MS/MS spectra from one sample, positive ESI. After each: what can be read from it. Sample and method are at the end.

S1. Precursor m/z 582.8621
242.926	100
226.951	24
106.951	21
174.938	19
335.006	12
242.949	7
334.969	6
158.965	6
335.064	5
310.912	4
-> Likely inorganic or metal-containing ion. Confidence 0.80. Observed at 107 s.

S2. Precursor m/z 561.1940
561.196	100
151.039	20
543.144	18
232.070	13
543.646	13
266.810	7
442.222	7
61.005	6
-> Ion formula C26H34NaO12+; adduct and structure open. A better scan would help confirm this. Observed at 247 s.

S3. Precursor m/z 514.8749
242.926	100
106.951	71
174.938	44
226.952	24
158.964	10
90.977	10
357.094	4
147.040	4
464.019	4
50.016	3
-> Likely inorganic or metal-containing ion. Confidence 0.80. Observed at 107 s.

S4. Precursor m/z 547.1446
397.092	100	C21H17O8+ (C5H10O5 lost)
379.081	93	C21H15O7+ (C5H12O6 lost)
529.134	87	C26H25O12+ (H2O lost)
451.103	84	C24H19O9+ (C2H8O4 lost)
469.113	84	C24H21O10+ (C2H6O3 lost)
511.124	80	C26H23O11+ (2 H2O lost)
547.143	67	C26H27O13+ precursor
493.113	64	C26H21O10+ (3 H2O lost)
481.112	60	C25H21O10+ (CH6O3 lost)
457.112	59	C23H21O10+ (C3H6O3 lost)
-> [M+H-H2O]+ of C26H28O14; probably Isoschaftoside, O=c1cc(-c2ccc(O)cc2)oc2c(C3OC(CO)C(O)C(O)C3O)c(O)c(C3OCC(O)C(O)C3O)c(O)c12 or a near isomer. Likely class: Flavonoids. Confidence 0.84. Observed at 241 s.
Chance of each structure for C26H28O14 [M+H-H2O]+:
  Schaftoside, O=c1cc(-c2ccc(O)cc2)oc2c(C3OCC(O)C(O)C3O)c(O)c(C3OC(CO)C(O)C(O)C3O)c(O)c12 0.30
  Isoschaftoside, O=c1cc(-c2ccc(O)cc2)oc2c(C3OC(CO)C(O)C(O)C3O)c(O)c(C3OCC(O)C(O)C3O)c(O)c12 0.23
  Apigenin 6-C-glucoside 8-C-arabinoside, O=c1cc(-c2ccc(O)cc2)oc2c(C3OC(CO)C(O)C3O)c(O)c(C3OC(CO)C(O)C(O)C3O)c(O)c12 0.08
  O=c1cc(-c2ccc(O)cc2)oc2c(C3OC(CO)C(O)C(O)C3O)c(O)c(C3OC(CO)C(O)C3O)c(O)c12 0.03
  not listed 0.36

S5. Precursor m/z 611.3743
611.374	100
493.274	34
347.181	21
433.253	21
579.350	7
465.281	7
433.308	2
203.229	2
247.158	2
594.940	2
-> Ion formula probably C31H56NaO10+. This ion alone may not settle the call. Observed at 445 s.

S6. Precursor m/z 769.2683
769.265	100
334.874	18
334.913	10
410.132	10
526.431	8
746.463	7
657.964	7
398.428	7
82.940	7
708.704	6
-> Ion formula C37H46NaO16+; adduct and structure open. A better scan would help confirm this. Observed at 307 s.

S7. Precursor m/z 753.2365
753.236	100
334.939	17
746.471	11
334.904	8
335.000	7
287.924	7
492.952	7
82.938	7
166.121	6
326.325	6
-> Ion formula probably C36H42NaO16+. This ion alone may not settle the call. Observed at 303 s.

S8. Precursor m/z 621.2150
621.215	100	C28H38NaO14+ precursor
232.071	19	C11H13NaO4+•
233.078	10	C11H14NaO4+
411.129	7	C19H23O10+
185.042	6	C6H10NaO5+
203.053	5	C6H12NaO6+
459.166	4	C24H27O9+ (C4H11NaO5 lost)
201.037	4	C6H10NaO6+
407.130	4	C18H24NaO9+
113.021	3	C3H6NaO3+
-> Tentatively COc1cc(C(O)C(COC2OC(CO)C(O)C(O)C2O)Oc2c(OC)cc(C=CCO)cc2OC)cc(OC)c1O or a related isomer (C28H38O14, [M+Na]+). Confidence 0.52. Observed at 257 s.
Chance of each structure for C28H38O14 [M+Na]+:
  COc1cc(C(O)C(COC2OC(CO)C(O)C(O)C2O)Oc2c(OC)cc(C=CCO)cc2OC)cc(OC)c1O 0.13
  not listed 0.87

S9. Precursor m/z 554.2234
233.081	100	C13H13O4+
251.091	14	C13H15O5+
334.890	10
189.090	9
439.227	4
357.720	4
331.179	4
252.001	4
356.669	4
53.931	4
-> C26H36NO12+; most likely C26H32O12 as [M+NH4]+. No structure assigned. Confidence 0.71. Observed at 272 s.
Chance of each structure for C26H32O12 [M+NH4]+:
  COc1cc(C(c2ccc(OC3OC(CO)C(O)C(O)C3O)c(OC)c2)C2COC(=O)C2CO)ccc1O 0.08
  COc1cc(C(c2ccc(O)c(OC)c2)C2COC(=O)C2COC2OC(CO)C(O)C(O)C2O)ccc1O 0.04
  not listed 0.88

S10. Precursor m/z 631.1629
485.106	100	C22H22NaO11+ (C6H10O4 lost)
631.163	95	C28H32NaO15+ precursor
467.095	59	C22H20NaO10+ (C6H12O5 lost)
449.084	11	C22H18NaO9+ (C6H14O6 lost)
616.966	8
373.772	8
72.967	8
275.926	7
365.065	7
528.520	7
-> Tentatively COc1cc(-c2cc(=O)c3c(O)c(C4OC(CO)C(O)C(O)C4OC4OC(C)C(O)C(O)C4O)c(O)cc3o2)ccc1O or a related isomer (C28H32O15, [M+Na]+). Likely class: Flavonoids. Confidence 0.52. Observed at 262 s.

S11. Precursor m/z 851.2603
331.081	100	C17H15O7+
329.065	68	C17H13O7+
527.156	13	C27H27O11+
163.075	10	C10H11O2+
479.133	7	C26H23O9+
491.125	7	C16H27O17+
179.070	6	C10H11O3+
509.145	6	C27H25O10+
689.206	4
459.106	4
-> C39H47O21+; most likely C39H46O21 as [M+H]+. No structure assigned. Likely class: Flavonoids. Confidence 0.90. Observed at 268 s.

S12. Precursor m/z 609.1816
427.102	100	C22H19O9+ (C6H14O6 lost)
445.112	73	C22H21O10+ (C6H12O5 lost)
409.091	46
313.071	24	C17H13O6+
463.123	24	C22H23O11+ (C6H10O4 lost)
381.097	18	C21H17O7+
85.029	15	C4H5O2+
71.050	12	C4H7O+
383.075	12	C20H15O8+
343.082	12	C18H15O7+
-> Tentatively COc1cc2oc(-c3ccc(O)c(O)c3)cc(=O)c2c(O)c1C1OC(CO)C(O)C(O)C1OC1OC(C)C(O)C(O)C1O or a related isomer (C28H32O15, [M+H]+). Likely class: Flavonoids. Confidence 0.51. Observed at 302 s.

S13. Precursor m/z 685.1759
535.124	100	C28H23O11+ (C5H10O5 lost)
565.134	78	C29H25O12+ (C4H8O4 lost)
589.133	56	C31H25O12+ (C2H8O4 lost)
649.154	24	C33H29O14+ (2 H2O lost)
619.144	19	C32H27O13+ (CH6O3 lost)
631.146	18	C33H27O13+ (3 H2O lost)
335.029	15
667.167	11	C33H31O15+ (H2O lost)
613.134	10	C33H25O12+ (H8O4 lost)
601.131	8	C32H25O12+ (CH8O4 lost)
-> C33H33O16+; most likely C33H32O16 as [M+H]+. No structure assigned. Likely class: Flavonoids. Confidence 0.75. Observed at 336 s.

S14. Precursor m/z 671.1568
521.108	100	C27H21O11+ (C5H10O5 lost)
551.118	84	C28H23O12+ (C4H8O4 lost)
509.147	75	C27H25O10+ (C5H6O6 lost)
575.119	75	C30H23O12+ (C2H8O4 lost)
491.135	61	C27H23O9+ (C5H8O7 lost)
635.140	34	C32H27O14+ (2 H2O lost)
479.132	32	C26H23O9+ (C6H8O7 lost)
617.128	32	C32H25O13+ (3 H2O lost)
605.130	21	C31H25O13+ (CH6O3 lost)
329.066	20	C17H13O7+
-> Ion formula probably C32H31O16+. Confidence 0.51. Observed at 298 s.

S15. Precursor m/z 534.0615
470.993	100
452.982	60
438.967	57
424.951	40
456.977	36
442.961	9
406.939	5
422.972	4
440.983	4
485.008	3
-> Likely inorganic or metal-containing ion. Confidence 0.80. Observed at 445 s.

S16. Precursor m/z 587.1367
569.127	100	C26H26NaO13+ (H2O lost)
587.137	77	C26H28NaO14+ precursor
551.117	22
467.095	18
509.102	16
497.105	16	C23H22NaO11+ (C3H6O3 lost)
479.096	15
533.109	12
437.084	7	C21H18NaO9+ (C5H10O5 lost)
449.084	6	C22H18NaO9+ (C4H10O5 lost)
-> [M+Na]+ of C26H28O14; best candidate, uncertain: Schaftoside, O=c1cc(-c2ccc(O)cc2)oc2c(C3OCC(O)C(O)C3O)c(O)c(C3OC(CO)C(O)C(O)C3O)c(O)c12. Likely class: Flavonoids. Confidence 0.62. Observed at 240 s.
Chance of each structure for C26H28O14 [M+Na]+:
  Schaftoside, O=c1cc(-c2ccc(O)cc2)oc2c(C3OCC(O)C(O)C3O)c(O)c(C3OC(CO)C(O)C(O)C3O)c(O)c12 0.62
  Isoschaftoside, O=c1cc(-c2ccc(O)cc2)oc2c(C3OC(CO)C(O)C(O)C3O)c(O)c(C3OCC(O)C(O)C3O)c(O)c12 0.11
  COc1ccc(-c2cc(=O)c3c(O)c(C4OCC(O)C(O)C4O)c(O)c(C4OCC(O)C(O)C4O)c3o2)cc1O 0.03
  not listed 0.24

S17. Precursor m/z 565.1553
379.081	100
397.092	78	C21H17O8+ (C5H12O6 lost)
409.092	69
427.103	56	C22H19O9+ (C4H10O5 lost)
511.124	47	C26H23O11+ (3 H2O lost)
529.134	44	C26H25O12+ (2 H2O lost)
469.113	44	C24H21O10+ (C2H8O4 lost)
451.103	43	C24H19O9+ (C2H10O5 lost)
325.070	39	C18H13O6+
391.081	37
-> Ion formula C26H29O14+; adduct and structure open. Likely class: Flavonoids. Confidence 1.00. Observed at 241 s.

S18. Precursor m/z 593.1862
413.123	100	C22H21O8+ (C6H12O6 lost)
395.113	53	C22H19O7+ (C6H14O7 lost)
369.097	53	C20H17O7+
431.134	50	C22H23O9+ (C6H10O5 lost)
327.086	29	C18H15O6+
357.097	24	C19H17O7+
351.086	22	C20H15O6+
313.070	17	C17H13O6+
301.071	14	C16H13O6+
339.086	4	C19H15O6+
-> C28H33O14+; most likely C28H32O14 as [M+H]+. No structure assigned. Likely class: Flavonoids. Confidence 1.00. Observed at 284 s.
Chance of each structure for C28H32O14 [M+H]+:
  COc1cc(-c2cc(=O)c3c(O)c(C4CC(O)C(O)C(C)O4)c(OC4OC(CO)C(O)C(O)C4O)cc3o2)ccc1O 0.18
  Torosaflavone B 3'-O-glucopyranoside, COc1ccc(-c2cc(=O)c3c(O)c(C4CC(O)C(O)C(C)O4)c(O)cc3o2)cc1OC1OC(CO)C(O)C(O)C1O 0.05
  not listed 0.77

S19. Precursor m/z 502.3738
485.347	100	C27H49O7+ (NH3 lost)
133.086	96
89.060	95
359.206	94	C18H31O7+ (C9H21N lost)
291.232	68
165.091	44	C10H13O2+
177.112	38
71.086	24	C5H11+
121.065	23	C8H9O+
209.117	23	C12H17O3+
-> Tentatively CCCCCCCCCc1ccc(OCCOCCOCCOCCOCCOCCO)cc1 or a related isomer (C27H48O7, [M+NH4]+). Likely class: Benzene and substituted derivatives. Confidence 0.51. Observed at 446 s.
Chance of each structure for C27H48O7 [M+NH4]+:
  CCCCCCC(C)(C)c1ccc(OCCOCCOCCOCCOCCOCCO)cc1 0.21
  CCCCCCCCCc1ccc(OCCOCCOCCOCCOCCOCCO)cc1 0.14
  not listed 0.65

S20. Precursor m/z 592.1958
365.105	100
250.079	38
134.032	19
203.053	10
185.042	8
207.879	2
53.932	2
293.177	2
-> Tentative formulas, best first: C27H34N3O10S+ (score 0.10, explains 84%). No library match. Observed at 111 s.

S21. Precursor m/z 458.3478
315.180	100	C16H27O6+ (C9H21N lost)
133.086	60
89.060	59
165.091	46	C10H13O2+
71.086	27	C5H11+
121.065	27	C8H9O+
441.322	23	C25H45O6+ (NH3 lost)
291.232	23
209.118	21	C12H17O3+
85.102	21	C6H13+
-> Tentatively CCCCCCCCCc1ccc(OCCOCCOCCOCCOCCO)cc1 or a related isomer (C25H44O6, [M+NH4]+). Likely class: Benzene and substituted derivatives. Confidence 0.51. Observed at 444 s.
Chance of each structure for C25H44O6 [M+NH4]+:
  CCCCCCC(C)(C)c1ccc(OCCOCCOCCOCCOCCO)cc1 0.28
  CCCCCCCCCc1ccc(OCCOCCOCCOCCOCCO)cc1 0.14
  not listed 0.58

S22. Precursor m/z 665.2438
175.075	100	C11H11O2+
137.060	96	C8H9O2+
311.128	70	C19H19O4+
323.127	58	C20H19O4+
291.103	28	C19H15O3+
163.075	26	C10H11O2+
279.102	25	C18H15O3+
161.059	20	C10H9O2+
187.076	14	C12H11O2+
85.029	12	C4H5O2+
-> Tentatively COc1cc(C2Oc3c(OC)cc(C=CCOC4OC(CO)C(O)C(O)C4O)cc3C2CO)ccc1OC1OC(CO)C(O)C(O)C1O or a related isomer (C32H42O16, [M+H-H2O]+). Likely class: 2-arylbenzofuran flavonoids. Confidence 0.52. Observed at 242 s.

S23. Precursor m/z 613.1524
613.153	100	C28H30NaO14+ precursor
467.095	94	C22H20NaO10+ (C6H10O4 lost)
423.069	21	C20H16NaO9+ (C8H14O5 lost)
334.930	18
449.082	16	C22H18NaO9+ (C6H12O5 lost)
405.059	16	C20H14NaO8+
334.968	11
499.537	7
217.032	7	C6H10NaO7+
98.880	6
-> C28H30NaO14+; most likely C28H30O14 as [M+Na]+. No structure assigned. Confidence 0.73. Observed at 307 s.
Chance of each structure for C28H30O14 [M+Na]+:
  3'-O-Methylmaysin, COc1cc(-c2cc(=O)c3c(O)c(C4OC(C)C(=O)C(O)C4OC4OC(C)C(O)C(O)C4O)c(O)cc3o2)ccc1O 0.28
  not listed 0.72

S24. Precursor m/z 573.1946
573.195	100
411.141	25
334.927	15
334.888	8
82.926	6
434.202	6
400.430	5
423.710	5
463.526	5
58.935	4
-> Ion formula probably C27H34NaO12+. Observed at 300 s.

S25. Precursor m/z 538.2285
137.060	100	C8H9O2+
311.128	52	C19H19O4+
175.075	39	C11H11O2+
161.060	23	C10H9O2+
323.129	17
279.102	16	C18H15O3+
341.138	14	C20H21O5+ (C6H15NO6 lost)
205.085	10
329.140	9	C19H21O5+
291.102	7	C19H15O3+
-> Tentatively COc1cc(C2Oc3c(OC)cc(C=CCO)cc3C2COC2OC(CO)C(O)C(O)C2O)ccc1O or a related isomer (C26H32O11, [M+NH4]+). Likely class: 2-arylbenzofuran flavonoids. Confidence 0.51. Observed at 264 s.
Chance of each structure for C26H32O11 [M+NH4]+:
  Dehydrodiconiferyl alcohol 4-O-beta-D-glucopyranoside, COc1cc(C2Oc3c(OC)cc(C=CCO)cc3C2CO)ccc1OC1OC(CO)C(O)C(O)C1O 0.30
  COc1cc(C2Oc3c(OC)cc(C=CCO)cc3C2COC2OC(CO)C(O)C(O)C2O)ccc1O 0.05
  COc1cc(C2Oc3c(OC)cc(C=CCOC4OC(CO)C(O)C(O)C4O)cc3C2CO)ccc1O 0.05
  not listed 0.60

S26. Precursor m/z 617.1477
617.148	100	C27H30NaO15+ precursor
485.107	73	C22H22NaO11+ (C5H8O4 lost)
467.097	61
334.909	14
395.076	10
82.924	10
334.948	9
365.062	8	C18H14NaO7+
140.823	7
137.996	6
-> Tentatively 2''-O-arabinopyranosylisoscoparin, COc1cc(-c2cc(=O)c3c(O)c(C4OC(CO)C(O)C(O)C4OC4OCC(O)C(O)C4O)c(O)cc3o2)ccc1O or a related isomer (C27H30O15, [M+Na]+). Likely class: Flavonoids. Confidence 0.51. Observed at 260 s.

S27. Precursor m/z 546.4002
89.060	100
133.086	95
291.232	49	C19H31O2+
71.086	33	C5H11+
247.205	30	C17H27O+
403.233	28	C20H35O8+ (C9H21N lost)
177.112	27
529.373	26	C29H53O8+ (NH3 lost)
165.091	24	C10H13O2+
85.102	23	C6H13+
-> Tentatively CCCCCCCCCc1ccc(OCCOCCOCCOCCOCCOCCOCCO)cc1 or a related isomer (C29H52O8, [M+NH4]+). Likely class: Benzene and substituted derivatives. Confidence 0.52. Observed at 442 s.
Chance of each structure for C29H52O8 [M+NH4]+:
  CCCCCCCCCc1ccc(OCCOCCOCCOCCOCCOCCOCCO)cc1 0.22
  CCCCCCC(C)(C)c1ccc(OCCOCCOCCOCCOCCOCCOCCO)cc1 0.18
  not listed 0.60

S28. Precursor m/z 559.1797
515.188	100	C25H32NaO10+ (CO2 lost)
559.177	24	C26H32NaO12+ precursor
334.906	9
334.946	6
161.852	4
457.787	4
71.942	3
-> Ion formula probably C26H32NaO12+. Confidence 0.63. Observed at 265 s.

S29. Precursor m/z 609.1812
343.081	100	C18H15O7+
367.081	72	C20H15O7+
463.124	62	C22H23O11+ (C6H10O4 lost)
313.071	61	C17H13O6+
445.113	59	C22H21O10+ (C6H12O5 lost)
397.092	52	C21H17O8+
427.102	46	C22H19O9+ (C6H14O6 lost)
409.092	35
85.029	28	C4H5O2+
71.050	22	C4H7O+
-> Tentatively COc1cc(-c2cc(=O)c3c(O)c(C4OC(CO)C(O)C(O)C4OC4OC(C)C(O)C(O)C4O)c(O)cc3o2)ccc1O or a related isomer (C28H32O15, [M+H]+). Confidence 0.52. Observed at 261 s.

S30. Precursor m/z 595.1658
409.092	100
427.102	92	C22H19O9+ (C5H12O6 lost)
499.125	48	C25H23O11+ (C2H8O4 lost)
439.102	47
355.081	47	C19H15O7+
523.125	44	C27H23O11+ (H8O4 lost)
541.134	41	C27H25O12+ (3 H2O lost)
481.113	41	C25H21O10+ (C2H10O5 lost)
559.146	40	C27H27O13+ (2 H2O lost)
367.081	36	C20H15O7+
-> Ion formula C27H31O15+; adduct and structure open. Confidence 1.00. Observed at 246 s.

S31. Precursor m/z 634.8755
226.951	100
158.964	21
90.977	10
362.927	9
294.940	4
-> Likely inorganic or metal-containing ion. Confidence 0.80. Observed at 107 s.

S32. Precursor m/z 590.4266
133.086	100
89.060	73
291.232	56	C19H31O2+
573.401	52	C31H57O9+ (NH3 lost)
177.112	35
590.424	23	C31H60NO9+ precursor
447.260	21	C22H39O9+ (C9H21N lost)
247.205	21	C17H27O+
335.258	17
165.091	15	C10H13O2+
-> Tentatively CCCCCCCCCc1ccc(OCCOCCOCCOCCOCCOCCOCCOCCO)cc1 or a related isomer (C31H56O9, [M+NH4]+). Likely class: Phenol ethers. Confidence 0.52. Observed at 439 s.
Chance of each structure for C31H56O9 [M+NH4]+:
  CCCCCCCCCc1ccc(OCCOCCOCCOCCOCCOCCOCCOCCO)cc1 0.42
  CCCCCCC(C)(C)c1ccc(OCCOCCOCCOCCOCCOCCOCCOCCO)cc1 0.07
  CCC(C)CCC(CC)c1ccc(OCCOCCOCCOCCOCCOCCOCCOCCO)cc1 0.03
  not listed 0.48

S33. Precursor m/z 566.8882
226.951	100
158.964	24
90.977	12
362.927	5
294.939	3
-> Likely inorganic or metal-containing ion. Confidence 0.80. Observed at 107 s.

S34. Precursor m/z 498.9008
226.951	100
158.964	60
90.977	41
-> Reads as salt cluster ion (C7H3O10F6Na6+). Confidence 0.96. Observed at 107 s.

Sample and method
Source: Schizachyrium scoparium
Acquired on: Orbitrap Fusion
Run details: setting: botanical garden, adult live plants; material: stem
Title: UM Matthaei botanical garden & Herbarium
